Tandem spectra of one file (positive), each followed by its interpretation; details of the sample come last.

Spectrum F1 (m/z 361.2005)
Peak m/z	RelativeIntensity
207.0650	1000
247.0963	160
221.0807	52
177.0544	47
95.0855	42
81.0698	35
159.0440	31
Tentatively COc1c(C)c2c(c(O)c1CC=C(C)CCCC(C)C(C)=O)C(=O)OC2 (C21H28O5, [M+H]+). Confidence 0.65.
Possible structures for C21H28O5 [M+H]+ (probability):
  COc1c(C)c2c(c(O)c1CC=C(C)CCCC(C)C(C)=O)C(=O)OC2, p=65%
  COc1c(C)c2c(c(O)c1CC=C(C)CCC=C(C)CCO)C(=O)OC2, p=12%
  something else, p=23%
Peaks:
  247.0963 = C14H15O4+
  221.0807 = C12H13O4+
  207.0650 = C11H11O4+
  177.0544 = C10H9O3+
  95.0855 = C7H11+

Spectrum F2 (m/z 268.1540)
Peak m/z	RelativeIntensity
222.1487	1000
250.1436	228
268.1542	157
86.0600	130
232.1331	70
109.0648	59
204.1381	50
Ion C14H22NO4+, likely [M+H]+ of C14H21NO4; structure open. Confidence 0.77.
Peaks:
  268.1542 = C14H22NO4+ (precursor)
  250.1436 = C14H20NO3+
  232.1331 = C14H18NO2+
  222.1487 = C13H20NO2+
  204.1381 = C13H18NO+
  109.0648 = C7H9O+
  86.0600 = C4H8NO+

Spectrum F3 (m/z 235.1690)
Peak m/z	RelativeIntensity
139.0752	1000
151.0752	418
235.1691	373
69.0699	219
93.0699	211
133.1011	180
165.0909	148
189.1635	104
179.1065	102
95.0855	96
Ion C15H23O2+, likely [M+H]+ of C15H22O2; structure open. Confidence 0.75.
Peaks:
  235.1691 = C15H23O2+ (precursor)
  189.1635 = C14H21+
  179.1065 = C11H15O2+
  165.0909 = C10H13O2+
  151.0752 = C9H11O2+
  139.0752 = C8H11O2+
  133.1011 = C10H13+
  95.0855 = C7H11+
  93.0699 = C7H9+
  69.0699 = C5H9+

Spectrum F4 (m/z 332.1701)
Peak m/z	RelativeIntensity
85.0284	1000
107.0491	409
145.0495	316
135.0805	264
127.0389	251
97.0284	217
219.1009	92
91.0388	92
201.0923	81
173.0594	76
[M+NH4]+ of C15H22O7; a weak lead is OCCCc1ccc(OC2OC(CO)C(O)C(O)C2O)cc1 or something close to it. Confidence 0.52.
Possible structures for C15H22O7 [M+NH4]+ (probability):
  OCCCc1ccc(OC2OC(CO)C(O)C(O)C2O)cc1, p=24%
  OCC1OC(OCCCc2ccc(O)cc2)C(O)C(O)C1O, p=4%
  something else, p=72%
Peaks:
  219.1009 = C13H15O3+
  173.0594 = C11H9O2+
  145.0495 = C6H9O4+
  135.0805 = C9H11O+
  127.0389 = C6H7O3+
  107.0491 = C7H7O+
  97.0284 = C5H5O2+
  91.0388 = C3H7O3+
  85.0284 = C4H5O2+

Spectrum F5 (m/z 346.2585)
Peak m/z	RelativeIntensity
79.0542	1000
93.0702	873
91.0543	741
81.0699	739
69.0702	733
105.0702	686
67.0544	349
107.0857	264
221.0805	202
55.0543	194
Ion C18H36NO5+, likely [M+NH4]+ of C18H32O5; structure open. Confidence 0.83.
Peaks:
  107.0857 = C8H11+
  105.0702 = C8H9+
  93.0702 = C7H9+
  91.0543 = C7H7+
  81.0699 = C6H9+
  79.0542 = C6H7+
  69.0702 = C5H9+
  67.0544 = C5H7+
  55.0543 = C4H7+

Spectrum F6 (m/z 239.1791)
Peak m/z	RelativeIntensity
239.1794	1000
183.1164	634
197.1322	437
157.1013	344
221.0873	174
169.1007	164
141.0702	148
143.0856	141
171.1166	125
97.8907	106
Best ion formula, uncertain: C18H23+. Confidence 0.73.
Peaks:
  239.1794 = C18H23+ (precursor)
  197.1322 = C15H17+
  183.1164 = C14H15+
  171.1166 = C13H15+
  169.1007 = C13H13+
  157.1013 = C12H13+
  143.0856 = C11H11+
  141.0702 = C11H9+

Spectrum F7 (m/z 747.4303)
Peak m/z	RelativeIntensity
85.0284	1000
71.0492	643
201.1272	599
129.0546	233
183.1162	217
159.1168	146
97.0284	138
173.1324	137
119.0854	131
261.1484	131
Best ion formula, uncertain: C41H63O12+. Confidence 0.82.
Peaks:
  261.1484 = C16H21O3+
  201.1272 = C14H17O+
  183.1162 = C14H15+
  173.1324 = C13H17+
  159.1168 = C12H15+
  129.0546 = C6H9O3+
  119.0854 = C9H11+
  97.0284 = C5H5O2+
  85.0284 = C4H5O2+
  71.0492 = C4H7O+

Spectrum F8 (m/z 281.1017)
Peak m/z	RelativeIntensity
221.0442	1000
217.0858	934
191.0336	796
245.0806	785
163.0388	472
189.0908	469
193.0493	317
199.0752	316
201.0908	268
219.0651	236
Tentatively CC(O)CC(O)Cc1cc2cc(O)cc(O)c2c(=O)o1 (C14H16O6, [M+H]+). Confidence 0.60.
Possible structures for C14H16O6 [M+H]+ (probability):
  CC(O)CC(O)Cc1cc2cc(O)cc(O)c2c(=O)o1, p=60%
  something else, p=40%
Peaks:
  245.0806 = C14H13O4+
  221.0442 = C11H9O5+
  219.0651 = C12H11O4+
  217.0858 = C13H13O3+
  201.0908 = C13H13O2+
  199.0752 = C13H11O2+
  193.0493 = C10H9O4+
  191.0336 = C10H7O4+
  189.0908 = C12H13O2+
  163.0388 = C9H7O3+

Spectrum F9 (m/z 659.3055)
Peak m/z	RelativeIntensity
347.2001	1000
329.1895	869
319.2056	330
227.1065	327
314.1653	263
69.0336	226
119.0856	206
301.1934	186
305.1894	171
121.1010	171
Ion C35H47O12+, likely [M+H]+ of C35H46O12; structure open. Confidence 0.72.
Possible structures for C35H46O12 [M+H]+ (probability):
  CC(=O)OC1C(=O)C2=C(C(=O)CC3C2(C)CCC(OC(=O)CC(=O)O)C3(C)C)C2(C)C(=O)CC(C(C)CC(=O)CC(C)C(=O)O)C12C, p=26%
  something else, p=74%
Peaks:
  347.2001 = C24H27O2+
  329.1895 = C24H25O+
  319.2056 = C23H27O+
  305.1894 = C22H25O+
  227.1065 = C15H15O2+
  121.1010 = C9H13+
  119.0856 = C9H11+
  69.0336 = C4H5O+

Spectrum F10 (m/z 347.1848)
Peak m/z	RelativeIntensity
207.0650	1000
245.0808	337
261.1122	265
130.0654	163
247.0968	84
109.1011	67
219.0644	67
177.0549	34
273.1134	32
Ion C20H27O5+, likely [M+H]+ of C20H26O5; structure open. Confidence 0.90.
Peaks:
  261.1122 = C15H17O4+
  247.0968 = C14H15O4+
  245.0808 = C14H13O4+
  219.0644 = C12H11O4+
  207.0650 = C11H11O4+
  109.1011 = C8H13+

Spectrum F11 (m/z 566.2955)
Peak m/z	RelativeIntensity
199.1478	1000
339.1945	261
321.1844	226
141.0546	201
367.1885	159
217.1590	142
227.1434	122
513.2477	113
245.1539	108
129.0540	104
[M+NH4]+ of C29H40O10; a weak lead is CC1CC(O)C2(O)OC3CC4(C=O)C(CCC5C4CCC4(C)C(C6=CC(=O)OC6)CC(O)C54O)CC3OC2O1 or something close to it. Confidence 0.50.
Peaks:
  513.2477 = C29H37O8+
  339.1945 = C22H27O3+
  245.1539 = C16H21O2+
  227.1434 = C16H19O+
  217.1590 = C15H21O+
  199.1478 = C15H19+
  141.0546 = C7H9O3+
  129.0540 = C6H9O3+

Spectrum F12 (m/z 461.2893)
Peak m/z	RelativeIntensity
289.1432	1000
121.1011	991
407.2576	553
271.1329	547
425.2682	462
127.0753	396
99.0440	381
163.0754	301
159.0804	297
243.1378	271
Ion C27H41O6+, likely [M+H]+ of C27H40O6; structure open. Confidence 0.84.
Peaks:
  425.2682 = C27H37O4+
  407.2576 = C27H35O3+
  289.1432 = C17H21O4+
  271.1329 = C17H19O3+
  243.1378 = C16H19O2+
  163.0754 = C10H11O2+
  159.0804 = C11H11O+
  127.0753 = C7H11O2+
  121.1011 = C9H13+
  99.0440 = C5H7O2+

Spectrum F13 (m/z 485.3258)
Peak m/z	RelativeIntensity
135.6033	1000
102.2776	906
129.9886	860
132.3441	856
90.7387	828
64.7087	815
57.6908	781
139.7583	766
Best ion formula, uncertain: C30H45O5+. A better scan would help confirm this. Some main peaks are unassigned, so the spectrum may be mixed.
